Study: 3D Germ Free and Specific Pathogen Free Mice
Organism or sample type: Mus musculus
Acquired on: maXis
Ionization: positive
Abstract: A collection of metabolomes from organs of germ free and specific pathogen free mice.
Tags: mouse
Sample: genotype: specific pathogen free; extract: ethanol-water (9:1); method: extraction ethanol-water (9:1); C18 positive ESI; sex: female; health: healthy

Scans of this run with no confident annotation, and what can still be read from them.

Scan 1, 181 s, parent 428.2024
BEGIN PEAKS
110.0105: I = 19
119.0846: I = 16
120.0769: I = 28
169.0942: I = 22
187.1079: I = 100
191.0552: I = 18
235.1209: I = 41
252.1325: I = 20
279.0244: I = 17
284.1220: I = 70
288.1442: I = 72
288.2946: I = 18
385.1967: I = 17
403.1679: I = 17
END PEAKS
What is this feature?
Mass differences fit HNCO to 385.1967. By mass alone: 119.0846 C9H11+. Tentative formulas, best first: C19H30N3O8+ (score 0.09, explains 75%). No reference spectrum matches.

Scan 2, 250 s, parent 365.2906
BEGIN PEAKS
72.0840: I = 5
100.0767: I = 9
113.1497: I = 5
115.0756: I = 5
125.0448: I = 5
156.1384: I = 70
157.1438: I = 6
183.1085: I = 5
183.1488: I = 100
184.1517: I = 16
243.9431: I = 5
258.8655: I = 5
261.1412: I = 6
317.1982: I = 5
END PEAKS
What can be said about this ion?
Ion formula probably C20H37N4O2+. This ion alone may not settle the call.
Peak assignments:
100.0767 C5H10NO+
115.0756 C6H11O2+
125.0448 C4H5N4O+
156.1384 C9H18NO+
183.1488 C10H19N2O+

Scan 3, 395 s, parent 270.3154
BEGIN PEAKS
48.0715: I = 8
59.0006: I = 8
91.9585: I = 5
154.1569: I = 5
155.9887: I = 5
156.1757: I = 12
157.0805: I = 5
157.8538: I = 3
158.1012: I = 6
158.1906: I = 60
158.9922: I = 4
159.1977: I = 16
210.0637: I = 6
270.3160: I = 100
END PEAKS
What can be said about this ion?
Ion formula probably C18H40N+. Class: Organonitrogen compounds. A better scan would help confirm this.
Peak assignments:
156.1757 C10H22N+
158.1906 C10H24N+
270.3160 precursor

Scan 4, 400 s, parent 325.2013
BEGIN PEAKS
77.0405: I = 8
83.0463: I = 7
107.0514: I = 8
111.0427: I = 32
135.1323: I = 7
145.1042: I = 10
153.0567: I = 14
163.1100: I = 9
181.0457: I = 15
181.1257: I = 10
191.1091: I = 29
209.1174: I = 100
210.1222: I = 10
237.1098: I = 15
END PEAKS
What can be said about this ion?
Ion formula probably C18H29O5+.

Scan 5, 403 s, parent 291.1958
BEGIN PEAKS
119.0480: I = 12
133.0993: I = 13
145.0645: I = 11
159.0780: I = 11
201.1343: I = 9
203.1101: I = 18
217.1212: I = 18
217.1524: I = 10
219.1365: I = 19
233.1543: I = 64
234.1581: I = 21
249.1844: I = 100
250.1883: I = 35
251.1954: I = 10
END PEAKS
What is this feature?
Ion formula probably C18H27O3+.
Peak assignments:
145.0645 C10H9O+
217.1212 C14H17O2+ loss of C4H10O
233.1543 C15H21O2+ loss of C3H6O
249.1844 C16H25O2+ loss of C2H2O

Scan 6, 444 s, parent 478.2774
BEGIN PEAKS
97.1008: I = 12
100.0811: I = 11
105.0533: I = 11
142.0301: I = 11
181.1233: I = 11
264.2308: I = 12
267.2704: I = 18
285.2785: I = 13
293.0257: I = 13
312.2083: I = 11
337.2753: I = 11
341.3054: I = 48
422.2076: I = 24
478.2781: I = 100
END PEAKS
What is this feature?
By mass alone: 97.1008 C7H13+. No confident formula. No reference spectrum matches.

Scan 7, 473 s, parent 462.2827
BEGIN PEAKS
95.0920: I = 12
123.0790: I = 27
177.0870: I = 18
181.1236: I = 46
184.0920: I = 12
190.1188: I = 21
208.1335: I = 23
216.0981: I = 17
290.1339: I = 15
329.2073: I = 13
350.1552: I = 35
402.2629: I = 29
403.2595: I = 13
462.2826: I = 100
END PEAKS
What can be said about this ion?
Mass differences fit C2H4O2 to 402.2629. No confident formula. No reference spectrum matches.

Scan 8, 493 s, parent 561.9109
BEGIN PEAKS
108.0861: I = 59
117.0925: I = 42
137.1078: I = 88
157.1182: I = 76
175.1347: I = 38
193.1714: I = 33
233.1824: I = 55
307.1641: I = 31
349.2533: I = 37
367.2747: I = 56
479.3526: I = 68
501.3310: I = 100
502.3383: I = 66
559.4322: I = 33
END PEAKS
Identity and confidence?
By mass alone: 137.1078 C8H13N2+. No confident formula. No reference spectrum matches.
